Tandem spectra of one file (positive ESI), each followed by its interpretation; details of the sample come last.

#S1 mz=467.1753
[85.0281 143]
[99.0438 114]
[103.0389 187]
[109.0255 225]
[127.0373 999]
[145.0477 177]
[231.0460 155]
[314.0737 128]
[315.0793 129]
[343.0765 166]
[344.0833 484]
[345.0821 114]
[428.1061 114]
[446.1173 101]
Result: C19H31O13+; most likely C19H30O13 as [M+H]+. No structure assigned. (p = 0.82). Observed at 3.9 min.
Peak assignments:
- 85.0281 = C4H5O2+
- 99.0438 = C5H7O2+
- 103.0389 = C4H7O3+
- 109.0255 = C6H5O2+
- 127.0373 = C6H7O3+
- 145.0477 = C6H9O4+
- 231.0460 = C9H11O7+

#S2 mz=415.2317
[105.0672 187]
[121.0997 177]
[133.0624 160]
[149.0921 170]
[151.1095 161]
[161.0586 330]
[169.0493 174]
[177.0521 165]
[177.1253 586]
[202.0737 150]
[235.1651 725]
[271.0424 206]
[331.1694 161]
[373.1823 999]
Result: Tentative composition C21H35O8+. (p = 0.54). Observed at 3.7 min.
Peak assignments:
- 105.0672 = C8H9+
- 121.0997 = C9H13+
- 133.0624 = C9H9O+
- 151.1095 = C10H15O+
- 161.0586 = C10H9O2+
- 169.0493 = C8H9O4+
- 177.0521 = C10H9O3+
- 177.1253 = C12H17O+
- 235.1651 = C15H23O2+
- 331.1694 = C16H27O7+
- 373.1823 = C18H29O8+

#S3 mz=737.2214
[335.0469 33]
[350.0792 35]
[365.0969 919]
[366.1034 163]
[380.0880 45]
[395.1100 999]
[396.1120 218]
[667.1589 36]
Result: Candidate ion formulas, none certain: C34H41O18+ 0.23; C32H42NaO18+ 0.09; C41H37O13+ 0.08. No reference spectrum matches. Observed at 5.6 min.

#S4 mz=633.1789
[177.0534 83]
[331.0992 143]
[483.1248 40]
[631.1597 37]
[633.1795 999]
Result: Tentatively Hesperidin, COc1ccc(C2CC(=O)c3c(O)cc(OC4OC(COC5OC(C)C(O)C(O)C5O)C(O)C(O)C4O)cc3O2)cc1O or a related isomer (C28H34O15, [M+Na]+). (p = 0.57). Observed at 5.2 min.
Peak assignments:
- 177.0534 = C10H9O3+
Possible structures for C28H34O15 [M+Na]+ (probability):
- Hesperidin, COc1ccc(C2CC(=O)c3c(O)cc(OC4OC(COC5OC(C)C(O)C(O)C5O)C(O)C(O)C4O)cc3O2)cc1O (0.44)
- not listed (0.56)

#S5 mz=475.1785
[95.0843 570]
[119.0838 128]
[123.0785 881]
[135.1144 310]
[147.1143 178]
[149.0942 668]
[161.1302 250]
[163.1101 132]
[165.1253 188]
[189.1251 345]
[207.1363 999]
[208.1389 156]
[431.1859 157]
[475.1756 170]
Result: C21H31O12+; most likely C21H30O12 as [M+H]+. No structure assigned. This scan alone may not settle the call. (p = 0.70). Observed at 3.7 min.
Peak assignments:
- 95.0843 = C7H11+
- 119.0838 = C9H11+
- 123.0785 = C8H11O+
- 135.1144 = C10H15+
- 147.1143 = C11H15+
- 149.0942 = C10H13O+
- 161.1302 = C12H17+
- 163.1101 = C11H15O+
- 165.1253 = C11H17O+
- 189.1251 = C13H17O+
- 207.1363 = C13H19O2+
- 431.1859 = C20H31O10+
- 475.1756 = C21H31O12+ (precursor)

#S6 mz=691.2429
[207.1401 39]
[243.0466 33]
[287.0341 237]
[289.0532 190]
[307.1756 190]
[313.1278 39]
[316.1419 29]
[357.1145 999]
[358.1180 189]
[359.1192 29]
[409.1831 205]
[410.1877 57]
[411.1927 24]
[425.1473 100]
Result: C28H44NaO18+; most likely C14H22O9 as [2M+Na]+. No structure assigned. Another ion of the same compound would help confirm this. (p = 0.79). Observed at 3.2 min.
Peak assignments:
- 289.0532 = C11H13O9+
- 425.1473 = C13H29O15+

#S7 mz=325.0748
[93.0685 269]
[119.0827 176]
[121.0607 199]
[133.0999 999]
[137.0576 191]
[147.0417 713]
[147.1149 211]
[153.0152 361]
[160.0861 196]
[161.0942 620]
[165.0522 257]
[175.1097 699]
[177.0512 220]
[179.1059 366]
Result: Candidate ion formulas, none certain: C15H15ClFN2O3+ 0.68; C14H15FN2O4P+ 0.26. If right, neutral C15H14ClFN2O3, [M+H]+. Under C15H15ClFN2O3+: peaks explained: 179.1059 C11H15O2+, 177.0512 C10H9O3+, 175.1097 C12H15O+, 165.0522 C9H9O3+, 147.1149 C11H15+, 121.0607 C3H9N2O3+, 119.0827 C9H11+. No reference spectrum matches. Observed at 4.1 min.

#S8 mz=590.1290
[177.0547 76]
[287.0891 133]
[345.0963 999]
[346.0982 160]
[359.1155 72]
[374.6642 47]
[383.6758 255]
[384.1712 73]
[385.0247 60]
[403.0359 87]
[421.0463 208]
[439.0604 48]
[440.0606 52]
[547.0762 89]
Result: Candidate ion formulas, none certain: C30H24NO12+ 0.09. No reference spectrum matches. Observed at 4.8 min.

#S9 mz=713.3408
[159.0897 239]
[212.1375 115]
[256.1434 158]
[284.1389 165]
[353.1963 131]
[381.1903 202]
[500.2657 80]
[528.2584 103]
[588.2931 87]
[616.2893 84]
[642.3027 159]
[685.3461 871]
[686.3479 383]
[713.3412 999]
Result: C37H45N8O7+; most likely C37H44N8O7 as [M+H]+. No structure assigned. (p = 0.99). Observed at 4.8 min.
Peak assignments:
- 159.0897 = C10H11N2+
- 212.1375 = C10H18N3O2+
- 256.1434 = C15H18N3O+
Possible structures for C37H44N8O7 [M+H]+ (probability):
- CC1NC(=O)CNC(=O)CNC(=O)C(Cc2ccccc2)NC(=O)C(Cc2c[nH]c3ccccc23)NC(=O)C2CCCN2C(=O)C2CCCN2C1=O (in silico) (0.21)
- not listed (0.79)

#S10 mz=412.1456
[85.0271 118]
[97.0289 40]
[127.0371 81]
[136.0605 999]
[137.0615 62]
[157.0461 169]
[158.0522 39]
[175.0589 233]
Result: Tentative composition C16H22N5O8+. (p = 0.59). Observed at 0.8 min.
Peak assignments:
- 85.0271 = C4H5O2+
- 127.0371 = C6H7O3+

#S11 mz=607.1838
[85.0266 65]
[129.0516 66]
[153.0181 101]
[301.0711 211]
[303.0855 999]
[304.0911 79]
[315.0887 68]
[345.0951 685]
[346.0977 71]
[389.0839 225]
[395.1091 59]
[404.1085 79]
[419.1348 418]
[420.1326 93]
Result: Candidate ion formulas, none certain: C25H35O17+ 0.38. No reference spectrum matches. Observed at 5.5 min.

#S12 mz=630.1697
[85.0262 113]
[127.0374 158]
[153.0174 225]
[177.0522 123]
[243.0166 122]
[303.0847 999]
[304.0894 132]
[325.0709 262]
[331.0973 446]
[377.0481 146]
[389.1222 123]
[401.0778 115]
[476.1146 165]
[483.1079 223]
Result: Candidate ion formulas, none certain: C26H32NO17+ 0.10. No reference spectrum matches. Observed at 4.7 min.

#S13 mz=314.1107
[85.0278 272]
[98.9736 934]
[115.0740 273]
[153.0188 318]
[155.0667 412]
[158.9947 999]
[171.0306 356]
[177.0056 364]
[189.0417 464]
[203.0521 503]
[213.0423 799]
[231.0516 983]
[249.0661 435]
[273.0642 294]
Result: Tentative composition C14H17N3NaO4+. Another ion of the same compound would help confirm this. (p = 0.83). Observed at 1.3 min.
Peak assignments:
- 85.0278 = C4H5O2+
- 115.0740 = C6H11O2+

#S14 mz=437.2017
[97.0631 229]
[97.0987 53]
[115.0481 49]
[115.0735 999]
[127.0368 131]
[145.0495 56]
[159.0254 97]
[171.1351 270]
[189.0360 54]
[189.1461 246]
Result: Candidate ion formulas, none certain: C19H33O11+ 0.63; C20H29N4O7+ 0.10. If right, neutral C19H32O11, [M+H]+. Under C19H33O11+: assigned ions: 189.1461 C10H21O3+, 189.0360 C7H9O6+, 171.1351 C10H19O2+, 159.0254 C6H7O5+, 145.0495 C6H9O4+, 127.0368 C6H7O3+, 115.0735 C6H11O2+, 97.0987 C7H13+, 97.0631 C6H9O+. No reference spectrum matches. Observed at 4.9 min.

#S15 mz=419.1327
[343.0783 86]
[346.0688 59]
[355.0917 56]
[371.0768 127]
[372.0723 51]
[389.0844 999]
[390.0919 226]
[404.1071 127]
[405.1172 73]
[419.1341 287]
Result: Tentatively 7-Hydroxy-3,3',4',5,6,8-hexamethoxyflavone, COc1ccc(-c2oc3c(OC)c(O)c(OC)c(OC)c3c(=O)c2OC)cc1OC or a related isomer (C21H22O9, [M+H]+). Class: Flavonoids. (p = 0.53). Observed at 5.3 min.
Peak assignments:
- 343.0783 = C18H15O7+
- 389.0844 = C19H17O9+
- 405.1172 = C20H21O9+
Possible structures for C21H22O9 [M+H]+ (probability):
- COc1ccc(-c2oc3c(OC)c(OC)c(OC)c(O)c3c(=O)c2OC)cc1OC (0.30)
- Natsudaidain, COc1ccc(-c2oc3c(OC)c(OC)c(OC)c(OC)c3c(=O)c2O)cc1OC (0.07)
- 7-Hydroxy-3,3',4',5,6,8-hexamethoxyflavone, COc1ccc(-c2oc3c(OC)c(O)c(OC)c(OC)c3c(=O)c2OC)cc1OC (0.05)
- Gardenin A, COc1cc(-c2cc(=O)c3c(O)c(OC)c(OC)c(OC)c3o2)cc(OC)c1OC (0.03)
- not listed (0.55)

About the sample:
Source given for the study: food metagenome
Mass spectrometer: maXis
Run details: extract: ethanol-water; material: food; method: C18 reverse phase, positive ESI, maXis Impact HD
Project: GFOP - Food - Plate1-26;28
Keywords: Food, Global FoodOmics, GFOP, Beverage
